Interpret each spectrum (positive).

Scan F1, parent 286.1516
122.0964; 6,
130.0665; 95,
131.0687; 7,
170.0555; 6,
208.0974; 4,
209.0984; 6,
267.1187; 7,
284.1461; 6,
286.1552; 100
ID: Candidate ion formulas, none certain: C16H20N3O2+, score 0.20. RT = 195 s

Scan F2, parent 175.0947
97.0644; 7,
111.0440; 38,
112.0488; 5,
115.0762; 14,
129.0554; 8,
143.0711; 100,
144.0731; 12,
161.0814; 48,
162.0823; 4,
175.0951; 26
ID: Peaks explained: 161.0814 C7H13O4+, 143.0711 C7H11O3+, 115.0762 C6H11O2+, 111.0440 C6H7O2+. [M+H]+ of C8H14O4, probably Dimethyl adipate, COC(=O)CCCCC(=O)OC. Confidence 0.81. RT = 205 s.
Chance of each structure for C8H14O4 [M+H]+: Dimethyl adipate, COC(=O)CCCCC(=O)OC 0.81; something else 0.19

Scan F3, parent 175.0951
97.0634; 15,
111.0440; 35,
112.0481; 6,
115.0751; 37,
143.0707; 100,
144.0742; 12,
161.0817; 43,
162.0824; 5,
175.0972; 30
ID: Assigned ions: 161.0817 C7H13O4+, 143.0707 C7H11O3+. [M+H]+ of C8H14O4, probably Dimethyl adipate, COC(=O)CCCCC(=O)OC. Confidence 0.81. RT = 207 s.
Chance of each structure for C8H14O4 [M+H]+: Dimethyl adipate, COC(=O)CCCCC(=O)OC 0.81; something else 0.19

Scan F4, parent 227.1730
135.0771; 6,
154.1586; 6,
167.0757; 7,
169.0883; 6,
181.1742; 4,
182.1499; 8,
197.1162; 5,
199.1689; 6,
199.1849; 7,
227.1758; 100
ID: Composition C12H23N2O2+; not identified further. This scan alone may not settle the call. RT = 207 s

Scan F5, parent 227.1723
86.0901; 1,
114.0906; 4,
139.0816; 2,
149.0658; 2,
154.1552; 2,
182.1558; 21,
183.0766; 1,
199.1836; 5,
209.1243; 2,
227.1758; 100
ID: Ion C12H23N2O2+, likely [M+H]+ of C12H22N2O2; structure open. Class: Carboxylic acids and derivatives. This scan alone may not settle the call. Confidence 0.92. RT = 214 s.
Chance of each structure for C12H22N2O2 [M+H]+: Cyclo(L-leucyl-leucyl), CC(C)CC1NC(=O)C(CC(C)C)NC1=O 0.25; Cyclo-(Leu-Ile), CCC(C)C1N=C(O)C(CC(C)C)N=C1O 0.13; cyclo(L-isoleucyl-isoleucyl), CCC(C)C1NC(=O)C(C(C)CC)NC1=O 0.07; something else 0.55

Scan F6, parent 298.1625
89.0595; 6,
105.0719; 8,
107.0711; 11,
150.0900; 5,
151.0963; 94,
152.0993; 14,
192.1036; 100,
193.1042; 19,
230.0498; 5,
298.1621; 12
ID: Candidate ion formulas, none certain: C15H24NO5+, score 0.61. If C15H24NO5+: fragment formulas: 192.1036 C11H14NO2+, 151.0963 C6H15O4+. RT = 218 s

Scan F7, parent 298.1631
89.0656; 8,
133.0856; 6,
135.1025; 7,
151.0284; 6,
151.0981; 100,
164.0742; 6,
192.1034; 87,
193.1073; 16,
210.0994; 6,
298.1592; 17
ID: Candidate ion formulas, none certain: C15H24NO5+, score 0.60. If C15H24NO5+: fragment formulas: 192.1034 C11H14NO2+, 151.0981 C6H15O4+, 135.1025 C6H15O3+, 133.0856 C6H13O3+. RT = 219 s

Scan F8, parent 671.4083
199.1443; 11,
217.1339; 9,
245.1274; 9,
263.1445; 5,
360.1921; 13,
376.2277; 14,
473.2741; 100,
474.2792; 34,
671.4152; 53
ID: Tentatively CC(C)CC(NC(=O)C(Cc1ccccc1)NC(=O)C1CCCN1C(=O)C1CCCN1C(=O)C(NC(=O)C(N)C(C)C)C(C)C)C(=O)O or a related isomer (C35H54N6O7, [M+H]+). Class: Polypeptides. Confidence 0.54. RT = 222 s.
Chance of each structure for C35H54N6O7 [M+H]+: CC(C)CC(NC(=O)C(Cc1ccccc1)NC(=O)C1CCCN1C(=O)C1CCCN1C(=O)C(NC(=O)C(N)C(C)C)C(C)C)C(=O)O 0.54; CCC(C)C(NC(=O)C(Cc1ccccc1)NC(=O)C1CCCN1C(=O)C1CCCN1C(=O)C(NC(=O)C(N)C(C)C)C(C)C)C(=O)O (in silico) 0.05; something else 0.41

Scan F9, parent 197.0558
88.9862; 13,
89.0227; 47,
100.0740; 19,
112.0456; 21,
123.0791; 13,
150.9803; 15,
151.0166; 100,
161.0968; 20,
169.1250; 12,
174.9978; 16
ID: Mass differences fit C2H6O to 151.0166. Small ions: 89.0227 C3H5O3+. RT = 223 s

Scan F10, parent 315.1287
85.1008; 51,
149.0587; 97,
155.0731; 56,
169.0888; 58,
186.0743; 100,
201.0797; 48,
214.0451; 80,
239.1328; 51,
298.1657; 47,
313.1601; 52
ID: Small ions: 85.1008 C6H13+. RT = 229 s

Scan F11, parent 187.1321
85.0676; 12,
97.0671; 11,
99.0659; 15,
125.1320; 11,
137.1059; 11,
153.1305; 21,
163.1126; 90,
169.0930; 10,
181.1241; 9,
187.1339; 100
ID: Small ions: 125.1320 C9H17+. RT = 230 s

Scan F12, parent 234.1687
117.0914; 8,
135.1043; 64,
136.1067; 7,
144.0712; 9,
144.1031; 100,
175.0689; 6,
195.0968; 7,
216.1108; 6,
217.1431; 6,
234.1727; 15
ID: Ion C11H24NO4+, likely [M+H]+ of C11H23NO4; structure open. Class: Carboxylic acids and derivatives. Confidence 0.85. RT = 230 s.
Chance of each structure for C11H23NO4 [M+H]+: CCCCNC(=O)OCCOCCOCC (in silico) 0.15; something else 0.85

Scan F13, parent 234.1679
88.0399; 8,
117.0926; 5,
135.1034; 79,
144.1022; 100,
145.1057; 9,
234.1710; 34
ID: Fragments: 144.1022 C7H14NO2+, 135.1034 C6H15O3+, 117.0926 C6H13O2+, 88.0399 C3H6NO2+. Ion C11H24NO4+, likely [M+H]+ of C11H23NO4; structure open. Class: Carboxylic acids and derivatives. Confidence 0.86. RT = 231 s.
Chance of each structure for C11H23NO4 [M+H]+: CCCCNC(=O)OCCOCCOCC (in silico) 0.15; something else 0.85

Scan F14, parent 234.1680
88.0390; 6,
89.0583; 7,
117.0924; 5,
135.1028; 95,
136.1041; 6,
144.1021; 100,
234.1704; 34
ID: Ion C11H24NO4+, likely [M+H]+ of C11H23NO4; structure open. Class: Carboxylic acids and derivatives. Confidence 0.86. RT = 232 s.
Chance of each structure for C11H23NO4 [M+H]+: CCCCNC(=O)OCCOCCOCC (in silico) 0.15; something else 0.85

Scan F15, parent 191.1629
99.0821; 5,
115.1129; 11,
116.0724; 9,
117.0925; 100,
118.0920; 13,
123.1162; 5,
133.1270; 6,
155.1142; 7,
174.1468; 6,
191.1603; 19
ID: Fragments: 117.0925 C6H13O2+, 115.1129 C7H15O+. Ion C10H23O3+, likely [M+H]+ of C10H22O3; structure open. Confidence 0.83. RT = 234 s.
Chance of each structure for C10H22O3 [M+H]+: 3-(3-butoxypropoxy)propan-1-ol, CCCCOCCCOCCCO (in silico) 0.07; 1-(1-butoxypropan-2-yloxy)propan-2-ol, CCCCOCC(C)OCC(C)O 0.04; 1-(2-butoxypropoxy)propan-2-ol, CCCCOC(C)COCC(C)O 0.03; something else 0.86

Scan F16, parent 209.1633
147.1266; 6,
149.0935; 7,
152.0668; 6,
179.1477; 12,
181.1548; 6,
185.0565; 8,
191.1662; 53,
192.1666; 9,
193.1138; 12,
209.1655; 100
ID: Composition C12H21N2O+; not identified further. This scan alone may not settle the call. RT = 235 s

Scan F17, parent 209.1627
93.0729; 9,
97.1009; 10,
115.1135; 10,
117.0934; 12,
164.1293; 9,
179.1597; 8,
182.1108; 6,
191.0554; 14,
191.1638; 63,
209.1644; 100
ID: Composition C12H21N2O+; not identified further. This scan alone may not settle the call. RT = 236 s

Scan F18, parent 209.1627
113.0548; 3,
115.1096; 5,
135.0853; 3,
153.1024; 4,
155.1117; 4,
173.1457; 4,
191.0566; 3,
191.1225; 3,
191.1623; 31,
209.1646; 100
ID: Composition C12H21N2O+; not identified further. This scan alone may not settle the call. RT = 240 s

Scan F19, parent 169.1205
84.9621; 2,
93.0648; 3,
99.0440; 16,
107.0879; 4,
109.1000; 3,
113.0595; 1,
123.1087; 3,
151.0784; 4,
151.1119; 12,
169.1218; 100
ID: Peaks explained: 151.1119 C10H15O+, 109.1000 C8H13+, 99.0440 C5H7O2+. Ion C10H17O2+, likely [M+H]+ of C10H16O2; structure open. Confidence 0.88. RT = 251 s

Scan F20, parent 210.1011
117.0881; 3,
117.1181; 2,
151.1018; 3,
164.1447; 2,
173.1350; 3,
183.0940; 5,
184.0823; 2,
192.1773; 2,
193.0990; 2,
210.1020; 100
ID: Ion formula probably C13H12N3+. This scan alone may not settle the call. RT = 252 s

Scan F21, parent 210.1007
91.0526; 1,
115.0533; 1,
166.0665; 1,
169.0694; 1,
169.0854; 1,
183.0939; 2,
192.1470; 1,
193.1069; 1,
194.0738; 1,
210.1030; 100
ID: Fragment formulas: 183.0939 C12H11N2+, 166.0665 C12H8N+. Ion formula probably C13H12N3+. RT = 253 s

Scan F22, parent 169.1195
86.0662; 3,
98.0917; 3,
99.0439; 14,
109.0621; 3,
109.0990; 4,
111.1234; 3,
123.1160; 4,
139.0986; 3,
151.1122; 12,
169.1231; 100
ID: Fragments: 151.1122 C10H15O+, 123.1160 C9H15+, 99.0439 C5H7O2+. Ion C10H17O2+, likely [M+H]+ of C10H16O2; structure open. Confidence 0.72. RT = 257 s

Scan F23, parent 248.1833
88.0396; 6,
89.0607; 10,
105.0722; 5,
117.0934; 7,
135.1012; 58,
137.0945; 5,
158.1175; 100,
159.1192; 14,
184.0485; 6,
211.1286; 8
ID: Candidate ion formulas, none certain: C12H26NO4+, score 0.39. Small ions: 135.1012 C6H15O3+, 88.0396 C3H6NO2+. RT = 259 s

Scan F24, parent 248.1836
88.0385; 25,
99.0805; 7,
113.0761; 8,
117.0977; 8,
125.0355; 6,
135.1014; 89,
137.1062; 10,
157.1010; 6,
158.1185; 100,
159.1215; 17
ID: Candidate ion formulas, none certain: C12H26NO4+, score 0.67. Small ions: 135.1014 C6H15O3+, 88.0385 C3H6NO2+. RT = 260 s

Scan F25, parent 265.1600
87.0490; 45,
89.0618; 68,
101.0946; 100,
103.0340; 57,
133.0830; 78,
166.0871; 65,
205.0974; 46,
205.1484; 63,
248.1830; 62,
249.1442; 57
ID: The ion at 133.0830 would be the monomer if this is a proton-bound dimer. RT = 260 s

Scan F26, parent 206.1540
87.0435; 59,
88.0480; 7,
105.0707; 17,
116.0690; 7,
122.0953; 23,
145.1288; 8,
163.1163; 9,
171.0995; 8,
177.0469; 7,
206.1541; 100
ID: Small ions: 105.0707 C8H9+. RT = 260 s

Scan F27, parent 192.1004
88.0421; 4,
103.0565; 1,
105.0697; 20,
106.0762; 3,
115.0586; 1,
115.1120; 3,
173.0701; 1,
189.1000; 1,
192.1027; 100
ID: Ion formula probably C11H14NO2+. Confidence 0.84. RT = 263 s

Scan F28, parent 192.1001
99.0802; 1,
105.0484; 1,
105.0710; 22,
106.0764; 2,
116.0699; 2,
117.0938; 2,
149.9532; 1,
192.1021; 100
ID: Main product ions: 116.0699 C5H10NO2+, 105.0710 C8H9+. Ion formula probably C11H14NO2+. Confidence 0.73. RT = 264 s

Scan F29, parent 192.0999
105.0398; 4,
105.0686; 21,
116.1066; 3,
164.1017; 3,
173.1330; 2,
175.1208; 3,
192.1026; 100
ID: Ion formula probably C11H14NO2+. Confidence 0.68. RT = 265 s

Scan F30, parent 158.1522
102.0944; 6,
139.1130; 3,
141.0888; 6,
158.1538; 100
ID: Ion formula probably C9H20NO+. RT = 266 s

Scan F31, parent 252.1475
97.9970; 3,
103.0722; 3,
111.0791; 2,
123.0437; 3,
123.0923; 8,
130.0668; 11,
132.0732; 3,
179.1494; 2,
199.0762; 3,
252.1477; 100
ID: Candidate ion formulas, none certain: C16H18N3+, score 0.27. Small ions: 123.0923 C7H11N2+. RT = 271 s

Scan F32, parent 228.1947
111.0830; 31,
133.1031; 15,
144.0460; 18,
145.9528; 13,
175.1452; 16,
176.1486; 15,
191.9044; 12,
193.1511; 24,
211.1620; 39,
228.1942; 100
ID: Ion formula probably C13H26NO2+. RT = 271 s

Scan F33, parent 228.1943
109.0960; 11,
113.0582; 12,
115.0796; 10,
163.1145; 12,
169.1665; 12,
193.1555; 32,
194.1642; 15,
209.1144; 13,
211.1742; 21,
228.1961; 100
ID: Ion formula probably C13H26NO2+. RT = 272 s

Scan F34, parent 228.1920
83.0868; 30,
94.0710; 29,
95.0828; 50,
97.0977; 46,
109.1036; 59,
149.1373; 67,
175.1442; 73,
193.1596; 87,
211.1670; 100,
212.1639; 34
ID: Composition C13H26NO2+; not identified further. This scan alone may not settle the call. RT = 273 s

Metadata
Sample origin: Staphylococcus aureus
Mass spectrometer: maXis
Preparation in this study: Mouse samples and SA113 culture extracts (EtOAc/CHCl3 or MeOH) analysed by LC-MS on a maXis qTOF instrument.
Study design: Mice with atopic dermatitis model samples grouped G1 to G4 were analysed by LC-MS, alongside cultures of Staphylococcus aureus SA113 extracted with different solvents. Blanks and a standard mix were run for quality control.
Sample: extract: ethyl acetate/chloroform; strain: SA113
Data set: Staphylococcus aureus SA113 - Mice atopic dermatitis experiments
Tags: atopic dermatitis, Staphylococcus aureus
MassIVE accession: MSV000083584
